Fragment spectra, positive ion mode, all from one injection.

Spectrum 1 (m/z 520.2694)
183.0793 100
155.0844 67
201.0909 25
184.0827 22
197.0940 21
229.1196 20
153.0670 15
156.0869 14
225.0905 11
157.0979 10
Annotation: Small ions: 155.0844 C12H11+. tR 32.5 min.

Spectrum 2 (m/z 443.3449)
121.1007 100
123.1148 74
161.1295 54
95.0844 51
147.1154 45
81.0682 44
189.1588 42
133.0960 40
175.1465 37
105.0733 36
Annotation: Small ions: 133.0960 C5H13N2O2+, 121.1007 C9H13+. tR 32.9 min.

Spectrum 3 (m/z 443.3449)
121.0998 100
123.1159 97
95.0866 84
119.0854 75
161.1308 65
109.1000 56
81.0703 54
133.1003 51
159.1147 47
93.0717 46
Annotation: Small ions: 133.1003 C10H13+, 123.1159 C9H15+, 119.0854 C9H11+, 81.0703 C6H9+. tR 32.8 min.

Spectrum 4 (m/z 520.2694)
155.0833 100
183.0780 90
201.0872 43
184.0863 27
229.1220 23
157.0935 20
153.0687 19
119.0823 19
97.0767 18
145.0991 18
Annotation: Small ions: 97.0767 C5H9N2+. tR 32.7 min.

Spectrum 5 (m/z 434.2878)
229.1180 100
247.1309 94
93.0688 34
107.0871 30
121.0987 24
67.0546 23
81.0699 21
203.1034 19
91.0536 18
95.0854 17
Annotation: The ion is C25H40NO5+. This scan alone may not settle the call. tR 32.7 min.

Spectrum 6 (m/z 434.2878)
247.1305 100 C15H19O3+
229.1203 99 C15H17O2+
91.0538 48 C7H7+
201.1221 40
93.0697 38 C7H9+
67.0533 37 C5H7+
203.1054 35 C13H15O2+
95.0833 35
107.0857 30 C8H11+
119.0797 28
Annotation: Ion formula probably C25H40NO5+. (p = 0.85). tR 32.8 min.

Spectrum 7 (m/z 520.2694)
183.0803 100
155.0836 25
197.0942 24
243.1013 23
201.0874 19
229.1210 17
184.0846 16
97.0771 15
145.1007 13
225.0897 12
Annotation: Small ions: 145.1007 C11H13+. tR 32.7 min.

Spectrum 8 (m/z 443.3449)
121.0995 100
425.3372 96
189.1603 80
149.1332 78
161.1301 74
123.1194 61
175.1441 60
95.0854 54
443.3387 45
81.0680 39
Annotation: Small ions: 95.0854 C7H11+. tR 32.9 min.

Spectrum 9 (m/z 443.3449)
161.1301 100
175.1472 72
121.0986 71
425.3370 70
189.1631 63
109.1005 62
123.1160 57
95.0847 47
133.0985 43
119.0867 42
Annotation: Small ions: 123.1160 C9H15+, 109.1005 C8H13+, 95.0847 C7H11+. tR 32.8 min.

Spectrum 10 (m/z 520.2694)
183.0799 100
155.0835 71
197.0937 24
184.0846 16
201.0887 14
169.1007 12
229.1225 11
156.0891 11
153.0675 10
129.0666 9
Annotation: Small ions: 169.1007 C13H13+. tR 32.5 min.

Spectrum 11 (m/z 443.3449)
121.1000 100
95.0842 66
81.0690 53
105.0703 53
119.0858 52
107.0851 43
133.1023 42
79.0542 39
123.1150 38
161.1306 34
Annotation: Small ions: 119.0858 C9H11+, 107.0851 C8H11+, 105.0703 C8H9+, 79.0542 C6H7+. tR 32.8 min.

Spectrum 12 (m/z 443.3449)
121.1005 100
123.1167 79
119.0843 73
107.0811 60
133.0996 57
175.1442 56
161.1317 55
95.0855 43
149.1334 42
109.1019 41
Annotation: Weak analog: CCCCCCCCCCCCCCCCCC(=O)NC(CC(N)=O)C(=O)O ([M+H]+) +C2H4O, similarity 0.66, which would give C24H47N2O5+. Formula candidates: C24H47N2O5+ (83% of fragment height). If C24H47N2O5+: main product ions: 175.1442 C8H19N2O2+, 161.1317 C12H17+, 133.0996 C10H13+, 123.1167 C9H15+, 121.1005 C9H13+, 119.0843 C9H11+, 109.1019 C8H13+, 107.0811 C3H11N2O2+, 95.0855 C7H11+. tR 32.8 min.

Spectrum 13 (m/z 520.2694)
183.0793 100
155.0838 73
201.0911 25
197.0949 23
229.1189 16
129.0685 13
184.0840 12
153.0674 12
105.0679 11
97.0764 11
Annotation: Small ions: 97.0764 C5H9N2+. tR 32.4 min.

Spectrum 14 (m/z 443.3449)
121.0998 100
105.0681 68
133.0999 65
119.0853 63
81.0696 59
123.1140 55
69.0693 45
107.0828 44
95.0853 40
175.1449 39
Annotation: Small ions: 119.0853 C9H11+, 95.0853 C7H11+, 81.0696 C6H9+, 69.0693 C5H9+. tR 32.9 min.

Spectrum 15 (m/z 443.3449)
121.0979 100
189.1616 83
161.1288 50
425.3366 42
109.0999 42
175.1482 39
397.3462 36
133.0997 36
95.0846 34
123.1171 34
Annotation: Precursor loses H2O to 425.3366. Small ions: 123.1171 C9H15+, 95.0846 C7H11+. tR 32.8 min.

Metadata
Source: Sarcandra hainanensis
Acquired on: 6520B Q-TOF LC/MS
Study design: UPLC-MS/MS profiling of a Sarcandra hainanensis plant extract to discover lindenane sesquiterpenoids. Runs differ only by the precursor m/z range acquired; there is no comparison between experimental groups.
Preparation in this study: Plant extract analysed by UPLC-MS/MS on an Agilent 6520B Q-TOF in positive mode, with separate acquisitions for precursor ranges 200-400, 400-600 and 600-1000.
Run details: material: plant extract
Dataset: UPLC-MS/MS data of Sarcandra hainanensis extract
